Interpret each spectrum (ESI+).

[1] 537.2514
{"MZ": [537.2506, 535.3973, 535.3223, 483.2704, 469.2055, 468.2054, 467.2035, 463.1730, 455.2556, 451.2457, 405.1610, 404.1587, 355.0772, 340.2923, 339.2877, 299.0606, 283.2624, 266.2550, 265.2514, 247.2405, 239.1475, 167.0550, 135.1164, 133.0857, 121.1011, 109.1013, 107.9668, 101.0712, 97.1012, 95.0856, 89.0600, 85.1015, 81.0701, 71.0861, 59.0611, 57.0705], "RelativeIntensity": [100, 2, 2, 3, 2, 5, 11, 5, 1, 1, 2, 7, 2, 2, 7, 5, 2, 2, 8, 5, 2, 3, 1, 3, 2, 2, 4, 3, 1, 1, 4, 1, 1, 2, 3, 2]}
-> Small ions: 121.1011 C9H13+, 109.1013 C8H13+, 101.0712 C4H9N2O+, 97.1012 C7H13+, 95.0856 C7H11+, 89.0600 C4H9O2+, 85.1015 C6H13+, 81.0701 C6H9+, 71.0861 C5H11+, 59.0611 C2H7N2+, 57.0705 C4H9+. RT 19.4 min.

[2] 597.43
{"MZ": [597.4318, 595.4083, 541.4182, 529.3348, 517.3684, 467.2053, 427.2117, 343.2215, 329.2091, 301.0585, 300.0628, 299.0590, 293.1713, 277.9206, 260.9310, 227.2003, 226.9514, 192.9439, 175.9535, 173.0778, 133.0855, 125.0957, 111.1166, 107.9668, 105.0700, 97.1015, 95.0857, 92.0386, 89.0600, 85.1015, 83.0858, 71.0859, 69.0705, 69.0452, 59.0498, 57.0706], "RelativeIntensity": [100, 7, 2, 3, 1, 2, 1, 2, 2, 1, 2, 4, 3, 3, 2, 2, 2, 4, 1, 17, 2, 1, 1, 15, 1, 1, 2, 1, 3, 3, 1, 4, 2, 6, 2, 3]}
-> Small ions: 111.1166 C8H15+, 105.0700 C8H9+, 97.1015 C7H13+, 95.0857 C7H11+, 89.0600 C4H9O2+, 85.1015 C6H13+, 83.0858 C6H11+, 71.0859 C5H11+, 69.0705 C5H9+, 69.0452 C3H5N2+, 59.0498 C3H7O+, 57.0706 C4H9+. RT 19.4 min.

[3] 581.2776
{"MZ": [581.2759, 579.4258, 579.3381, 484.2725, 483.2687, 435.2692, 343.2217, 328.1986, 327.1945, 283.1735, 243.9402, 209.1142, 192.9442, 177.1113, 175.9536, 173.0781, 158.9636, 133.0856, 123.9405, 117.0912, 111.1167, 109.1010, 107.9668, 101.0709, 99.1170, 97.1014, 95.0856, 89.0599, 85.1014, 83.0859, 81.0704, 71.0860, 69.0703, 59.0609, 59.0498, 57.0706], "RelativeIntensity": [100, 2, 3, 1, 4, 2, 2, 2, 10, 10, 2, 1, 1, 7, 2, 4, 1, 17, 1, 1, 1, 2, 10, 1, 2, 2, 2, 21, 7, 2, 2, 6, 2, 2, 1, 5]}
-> Small ions: 109.1010 C8H13+, 101.0709 C4H9N2O+, 99.1170 C7H15+, 97.1014 C7H13+, 95.0856 C7H11+, 89.0599 C4H9O2+, 85.1014 C6H13+, 83.0859 C6H11+, 81.0704 C6H9+, 71.0860 C5H11+, 69.0703 C5H9+, 59.0609 C2H7N2+, 57.0706 C4H9+. RT 19.5 min.

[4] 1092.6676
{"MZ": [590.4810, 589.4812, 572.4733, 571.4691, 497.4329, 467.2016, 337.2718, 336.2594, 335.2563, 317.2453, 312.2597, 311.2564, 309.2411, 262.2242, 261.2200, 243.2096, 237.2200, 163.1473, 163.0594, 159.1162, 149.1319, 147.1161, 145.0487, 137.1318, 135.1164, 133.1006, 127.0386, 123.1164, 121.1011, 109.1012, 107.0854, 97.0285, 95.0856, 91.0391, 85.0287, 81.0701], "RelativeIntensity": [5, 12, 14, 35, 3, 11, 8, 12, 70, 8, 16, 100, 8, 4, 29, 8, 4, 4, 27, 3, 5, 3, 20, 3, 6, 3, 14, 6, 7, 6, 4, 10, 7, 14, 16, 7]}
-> Small ions: 123.1164 C9H15+, 121.1011 C9H13+, 109.1012 C8H13+, 97.0285 C5H5O2+, 95.0856 C7H11+, 91.0391 C3H7O3+, 85.0287 C4H5O2+, 81.0701 C6H9+. RT 19.6 min.

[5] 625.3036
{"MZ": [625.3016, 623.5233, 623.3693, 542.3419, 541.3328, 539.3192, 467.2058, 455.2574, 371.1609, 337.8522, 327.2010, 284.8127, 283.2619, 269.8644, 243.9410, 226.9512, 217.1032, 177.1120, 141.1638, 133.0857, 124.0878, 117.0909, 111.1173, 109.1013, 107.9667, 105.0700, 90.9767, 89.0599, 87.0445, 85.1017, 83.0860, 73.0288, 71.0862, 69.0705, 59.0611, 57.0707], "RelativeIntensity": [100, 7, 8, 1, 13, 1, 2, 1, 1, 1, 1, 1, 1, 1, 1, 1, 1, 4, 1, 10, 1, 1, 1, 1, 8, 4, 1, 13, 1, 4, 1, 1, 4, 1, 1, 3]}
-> Small ions: 141.1638 C10H21+, 111.1173 C8H15+, 109.1013 C8H13+, 105.0700 C8H9+, 89.0599 C4H9O2+, 87.0445 C4H7O2+, 85.1017 C6H13+, 83.0860 C6H11+, 73.0288 C3H5O2+, 71.0862 C5H11+, 69.0705 C5H9+, 59.0611 C2H7N2+, 57.0707 C4H9+. RT 19.5 min.

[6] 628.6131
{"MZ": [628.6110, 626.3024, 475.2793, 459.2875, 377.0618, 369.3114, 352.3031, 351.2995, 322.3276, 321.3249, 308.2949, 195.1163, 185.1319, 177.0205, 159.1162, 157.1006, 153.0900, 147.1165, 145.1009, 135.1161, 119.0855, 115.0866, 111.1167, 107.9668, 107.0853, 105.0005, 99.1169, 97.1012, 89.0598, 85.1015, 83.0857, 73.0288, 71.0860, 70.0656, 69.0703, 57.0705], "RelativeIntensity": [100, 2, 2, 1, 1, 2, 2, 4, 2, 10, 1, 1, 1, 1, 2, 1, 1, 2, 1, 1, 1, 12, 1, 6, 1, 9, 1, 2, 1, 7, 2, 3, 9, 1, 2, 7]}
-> Small ions: 147.1165 C11H15+, 145.1009 C11H13+, 119.0855 C9H11+, 115.0866 C5H11N2O+, 111.1167 C8H15+, 107.0853 C8H11+, 99.1169 C7H15+, 97.1012 C7H13+, 89.0598 C4H9O2+, 85.1015 C6H13+, 83.0857 C6H11+, 73.0288 C3H5O2+, 71.0860 C5H11+, 70.0656 C4H8N+, 69.0703 C5H9+, 57.0705 C4H9+. RT 19.5 min.

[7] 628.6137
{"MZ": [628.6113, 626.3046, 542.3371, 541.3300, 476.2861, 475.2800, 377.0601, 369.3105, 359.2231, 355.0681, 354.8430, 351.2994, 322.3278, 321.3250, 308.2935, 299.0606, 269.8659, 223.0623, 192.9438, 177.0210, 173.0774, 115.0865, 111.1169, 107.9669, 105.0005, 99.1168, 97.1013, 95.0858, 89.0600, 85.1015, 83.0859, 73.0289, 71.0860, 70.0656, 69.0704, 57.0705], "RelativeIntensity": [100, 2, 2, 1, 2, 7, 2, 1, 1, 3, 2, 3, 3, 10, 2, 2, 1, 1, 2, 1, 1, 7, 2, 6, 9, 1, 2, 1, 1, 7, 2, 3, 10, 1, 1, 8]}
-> Small ions: 115.0865 C5H11N2O+, 111.1169 C8H15+, 99.1168 C7H15+, 97.1013 C7H13+, 95.0858 C7H11+, 89.0600 C4H9O2+, 85.1015 C6H13+, 83.0859 C6H11+, 73.0289 C3H5O2+, 71.0860 C5H11+, 70.0656 C4H8N+, 69.0704 C5H9+, 57.0705 C4H9+. RT 19.4 min.

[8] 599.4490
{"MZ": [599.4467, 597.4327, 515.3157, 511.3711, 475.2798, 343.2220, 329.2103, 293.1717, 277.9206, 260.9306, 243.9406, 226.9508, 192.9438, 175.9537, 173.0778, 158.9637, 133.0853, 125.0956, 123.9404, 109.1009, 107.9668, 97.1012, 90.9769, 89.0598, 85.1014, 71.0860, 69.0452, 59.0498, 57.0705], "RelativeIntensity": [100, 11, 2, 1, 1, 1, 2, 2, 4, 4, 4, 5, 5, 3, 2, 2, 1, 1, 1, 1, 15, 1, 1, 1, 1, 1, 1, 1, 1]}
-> Small ions: 109.1009 C8H13+, 89.0598 C4H9O2+, 85.1014 C6H13+, 71.0860 C5H11+, 69.0452 C3H5N2+, 59.0498 C3H7O+, 57.0705 C4H9+. RT 19.5 min.

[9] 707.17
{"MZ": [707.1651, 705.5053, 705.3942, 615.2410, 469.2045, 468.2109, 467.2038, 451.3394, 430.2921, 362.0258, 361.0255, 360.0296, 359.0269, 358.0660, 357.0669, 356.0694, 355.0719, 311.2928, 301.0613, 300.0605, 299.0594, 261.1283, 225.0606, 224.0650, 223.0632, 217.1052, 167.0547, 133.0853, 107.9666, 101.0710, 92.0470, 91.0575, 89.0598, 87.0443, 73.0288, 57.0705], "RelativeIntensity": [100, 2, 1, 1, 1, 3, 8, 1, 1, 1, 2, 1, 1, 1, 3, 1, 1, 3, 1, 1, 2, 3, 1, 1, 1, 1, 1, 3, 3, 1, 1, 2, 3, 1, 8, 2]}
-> Small ions: 101.0710 C4H9N2O+, 89.0598 C4H9O2+, 87.0443 C4H7O2+, 73.0288 C3H5O2+, 57.0705 C4H9+. RT 19.4 min.

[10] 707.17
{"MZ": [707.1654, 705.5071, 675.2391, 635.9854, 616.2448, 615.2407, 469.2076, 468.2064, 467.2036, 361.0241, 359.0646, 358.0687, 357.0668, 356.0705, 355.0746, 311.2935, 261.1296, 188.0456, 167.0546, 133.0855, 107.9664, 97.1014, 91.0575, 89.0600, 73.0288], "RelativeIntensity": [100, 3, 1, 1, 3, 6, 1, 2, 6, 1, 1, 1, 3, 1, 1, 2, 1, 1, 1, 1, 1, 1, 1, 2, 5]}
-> Small ions: 97.1014 C7H13+, 89.0600 C4H9O2+, 73.0288 C3H5O2+. RT 19.5 min.

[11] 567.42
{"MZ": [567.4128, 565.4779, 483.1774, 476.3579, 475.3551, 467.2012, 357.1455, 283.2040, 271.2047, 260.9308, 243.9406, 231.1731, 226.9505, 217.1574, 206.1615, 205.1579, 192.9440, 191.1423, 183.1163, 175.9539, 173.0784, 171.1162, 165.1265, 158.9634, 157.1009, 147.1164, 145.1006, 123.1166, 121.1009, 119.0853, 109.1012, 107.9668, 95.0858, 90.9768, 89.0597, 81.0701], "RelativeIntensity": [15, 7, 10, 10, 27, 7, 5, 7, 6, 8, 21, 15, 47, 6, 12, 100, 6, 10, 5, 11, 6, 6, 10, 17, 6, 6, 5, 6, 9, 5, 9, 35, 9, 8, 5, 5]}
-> Small ions: 157.1009 C12H13+, 123.1166 C9H15+, 121.1009 C9H13+, 119.0853 C9H11+, 109.1012 C8H13+, 95.0858 C7H11+, 89.0597 C4H9O2+, 81.0701 C6H9+. RT 19.5 min.

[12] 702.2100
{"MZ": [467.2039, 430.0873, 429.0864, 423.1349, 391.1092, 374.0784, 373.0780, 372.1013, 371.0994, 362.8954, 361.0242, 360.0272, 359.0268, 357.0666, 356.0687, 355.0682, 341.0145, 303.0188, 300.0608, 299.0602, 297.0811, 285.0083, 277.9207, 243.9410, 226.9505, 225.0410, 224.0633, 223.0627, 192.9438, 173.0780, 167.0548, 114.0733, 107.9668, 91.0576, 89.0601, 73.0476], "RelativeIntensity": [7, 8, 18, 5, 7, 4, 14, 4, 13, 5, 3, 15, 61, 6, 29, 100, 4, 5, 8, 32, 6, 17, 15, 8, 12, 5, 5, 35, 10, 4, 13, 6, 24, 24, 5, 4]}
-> Reads as siloxane background ion. (p = 0.95). RT 19.5 min.

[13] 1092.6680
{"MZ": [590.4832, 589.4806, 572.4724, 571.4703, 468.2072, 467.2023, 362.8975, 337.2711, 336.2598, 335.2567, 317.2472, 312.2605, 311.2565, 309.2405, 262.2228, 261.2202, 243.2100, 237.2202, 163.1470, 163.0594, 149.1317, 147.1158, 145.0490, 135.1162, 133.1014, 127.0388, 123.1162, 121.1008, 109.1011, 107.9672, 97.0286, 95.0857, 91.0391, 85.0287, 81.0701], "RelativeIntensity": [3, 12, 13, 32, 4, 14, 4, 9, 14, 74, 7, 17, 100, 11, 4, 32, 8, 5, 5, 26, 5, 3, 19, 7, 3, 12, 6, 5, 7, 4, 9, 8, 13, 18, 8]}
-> Small ions: 109.1011 C8H13+, 97.0286 C5H5O2+, 95.0857 C7H11+, 91.0391 C3H7O3+, 85.0287 C4H5O2+, 81.0701 C6H9+. RT 19.4 min.

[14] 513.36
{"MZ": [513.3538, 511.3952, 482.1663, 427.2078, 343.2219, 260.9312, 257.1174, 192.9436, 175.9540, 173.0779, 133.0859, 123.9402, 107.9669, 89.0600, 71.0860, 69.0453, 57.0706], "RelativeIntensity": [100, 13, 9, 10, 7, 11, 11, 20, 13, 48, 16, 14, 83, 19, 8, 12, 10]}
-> Small ions: 89.0600 C4H9O2+, 71.0860 C5H11+, 69.0453 C3H5N2+, 57.0706 C4H9+. RT 19.4 min.

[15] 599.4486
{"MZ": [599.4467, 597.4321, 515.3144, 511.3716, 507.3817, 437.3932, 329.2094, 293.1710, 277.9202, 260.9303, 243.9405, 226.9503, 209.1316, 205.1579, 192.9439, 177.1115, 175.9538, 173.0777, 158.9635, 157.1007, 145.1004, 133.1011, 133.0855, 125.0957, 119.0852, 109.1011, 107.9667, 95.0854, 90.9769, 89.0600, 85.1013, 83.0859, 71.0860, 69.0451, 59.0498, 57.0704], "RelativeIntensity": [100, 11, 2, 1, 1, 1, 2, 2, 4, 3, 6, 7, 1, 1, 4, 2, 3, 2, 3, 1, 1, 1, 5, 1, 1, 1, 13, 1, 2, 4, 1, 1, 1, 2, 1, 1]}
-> Small ions: 133.1011 C10H13+, 109.1011 C8H13+, 95.0854 C7H11+, 89.0600 C4H9O2+, 85.1013 C6H13+, 71.0860 C5H11+, 69.0451 C3H5N2+, 59.0498 C3H7O+, 57.0704 C4H9+. RT 19.6 min.

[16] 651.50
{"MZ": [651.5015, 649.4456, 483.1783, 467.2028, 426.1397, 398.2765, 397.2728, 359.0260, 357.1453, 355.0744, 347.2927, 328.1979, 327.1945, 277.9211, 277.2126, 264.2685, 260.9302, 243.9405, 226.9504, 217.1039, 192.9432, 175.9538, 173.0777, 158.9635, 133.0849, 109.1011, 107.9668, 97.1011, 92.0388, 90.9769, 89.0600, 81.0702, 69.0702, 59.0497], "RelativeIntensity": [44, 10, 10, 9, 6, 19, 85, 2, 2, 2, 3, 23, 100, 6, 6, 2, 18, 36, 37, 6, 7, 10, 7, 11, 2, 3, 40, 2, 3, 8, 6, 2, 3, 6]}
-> Small ions: 89.0600 C4H9O2+, 59.0497 C3H7O+. RT 19.4 min.

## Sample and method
Sample origin: Nostoc punctiforme
Instrument: Q Exactive
Preparation in this study: Colonies and surrounding agar extracted; analysed by UPLC-MS on a Q Exactive.
Sample metadata: strain: ATCC 29133 (PCC 73102); genotype: wild type; extract: colony and surrounding agar
Data set: Nostoc punctiforme ATCC 29133
